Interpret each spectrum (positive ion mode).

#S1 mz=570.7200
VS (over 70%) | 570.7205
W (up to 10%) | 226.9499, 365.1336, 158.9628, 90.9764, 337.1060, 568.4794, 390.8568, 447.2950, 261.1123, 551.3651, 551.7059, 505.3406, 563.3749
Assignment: Reads as inorganic or metal-containing ion. This scan alone may not settle the call. Eluted at 598 s.

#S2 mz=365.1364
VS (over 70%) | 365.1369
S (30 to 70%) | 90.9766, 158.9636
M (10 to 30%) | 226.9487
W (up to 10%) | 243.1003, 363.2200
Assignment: Best ion formula, uncertain: C20H22NaO5+. This scan alone may not settle the call. Some main peaks are unassigned, so the spectrum may be mixed. Eluted at 620 s.

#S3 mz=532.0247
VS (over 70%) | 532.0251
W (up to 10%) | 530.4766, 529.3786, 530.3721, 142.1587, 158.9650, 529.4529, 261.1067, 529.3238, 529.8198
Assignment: Reads as inorganic or metal-containing ion. This scan alone may not settle the call. Eluted at 573 s.

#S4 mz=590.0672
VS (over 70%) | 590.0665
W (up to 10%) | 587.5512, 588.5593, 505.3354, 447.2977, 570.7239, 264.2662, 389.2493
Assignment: Reads as inorganic or metal-containing ion. This scan alone may not settle the call. Eluted at 611 s.

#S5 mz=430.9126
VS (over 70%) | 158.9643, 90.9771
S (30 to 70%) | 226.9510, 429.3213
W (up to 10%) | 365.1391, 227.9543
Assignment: Reads as inorganic or metal-containing ion. Eluted at 626 s.

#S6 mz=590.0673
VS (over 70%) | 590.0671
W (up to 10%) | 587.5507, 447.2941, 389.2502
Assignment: Reads as inorganic or metal-containing ion. This scan alone may not settle the call. Eluted at 612 s.

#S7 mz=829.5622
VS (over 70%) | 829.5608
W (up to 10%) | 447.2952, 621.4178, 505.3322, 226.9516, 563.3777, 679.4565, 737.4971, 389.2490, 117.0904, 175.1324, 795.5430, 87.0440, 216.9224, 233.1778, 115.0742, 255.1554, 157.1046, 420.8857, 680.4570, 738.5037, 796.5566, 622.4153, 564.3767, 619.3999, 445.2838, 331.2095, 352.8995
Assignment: Neutral losses: C3H9NO2 to 738.5037. Fragments with one fitting formula: 87.0440 C4H7O2+. Formula: undetermined. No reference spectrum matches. Eluted at 606 s.

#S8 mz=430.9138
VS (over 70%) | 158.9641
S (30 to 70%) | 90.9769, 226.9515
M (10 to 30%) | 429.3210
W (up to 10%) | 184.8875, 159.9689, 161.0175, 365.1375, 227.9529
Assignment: Reads as inorganic or metal-containing ion. Eluted at 590 s.

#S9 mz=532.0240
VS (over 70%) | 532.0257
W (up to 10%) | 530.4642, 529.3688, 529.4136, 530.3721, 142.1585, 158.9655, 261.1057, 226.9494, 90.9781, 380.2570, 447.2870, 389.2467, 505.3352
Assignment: Reads as inorganic or metal-containing ion. This scan alone may not settle the call. Eluted at 575 s.

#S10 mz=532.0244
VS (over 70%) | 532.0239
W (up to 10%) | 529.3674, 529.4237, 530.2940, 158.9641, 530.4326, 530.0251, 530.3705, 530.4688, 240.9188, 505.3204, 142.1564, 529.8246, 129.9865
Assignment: Reads as inorganic or metal-containing ion. This scan alone may not settle the call. Eluted at 579 s.

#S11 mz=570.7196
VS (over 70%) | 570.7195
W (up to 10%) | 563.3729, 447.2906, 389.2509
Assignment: Reads as inorganic or metal-containing ion. This scan alone may not settle the call. Eluted at 599 s.

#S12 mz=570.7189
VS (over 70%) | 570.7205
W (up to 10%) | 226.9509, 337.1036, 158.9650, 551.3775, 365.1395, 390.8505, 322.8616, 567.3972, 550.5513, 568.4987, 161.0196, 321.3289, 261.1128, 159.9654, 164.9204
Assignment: Reads as inorganic or metal-containing ion. This scan alone may not settle the call. Eluted at 596 s.

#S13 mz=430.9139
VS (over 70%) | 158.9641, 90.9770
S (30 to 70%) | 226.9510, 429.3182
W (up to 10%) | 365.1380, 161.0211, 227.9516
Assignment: Reads as inorganic or metal-containing ion. This scan alone may not settle the call. Eluted at 621 s.

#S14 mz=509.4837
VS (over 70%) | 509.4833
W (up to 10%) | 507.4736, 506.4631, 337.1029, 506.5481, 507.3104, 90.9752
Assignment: Candidate ion formulas, none certain: C35H61N2+ (48% of fragment height). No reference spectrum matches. Eluted at 624 s.

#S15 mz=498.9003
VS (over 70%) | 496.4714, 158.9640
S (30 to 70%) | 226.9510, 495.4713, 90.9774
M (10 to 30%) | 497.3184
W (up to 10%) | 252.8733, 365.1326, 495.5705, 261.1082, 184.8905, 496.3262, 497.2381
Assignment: Reads as inorganic or metal-containing ion. This scan alone may not settle the call. Eluted at 600 s.

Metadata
Species: Homo sapiens
Instrument: impact
Sample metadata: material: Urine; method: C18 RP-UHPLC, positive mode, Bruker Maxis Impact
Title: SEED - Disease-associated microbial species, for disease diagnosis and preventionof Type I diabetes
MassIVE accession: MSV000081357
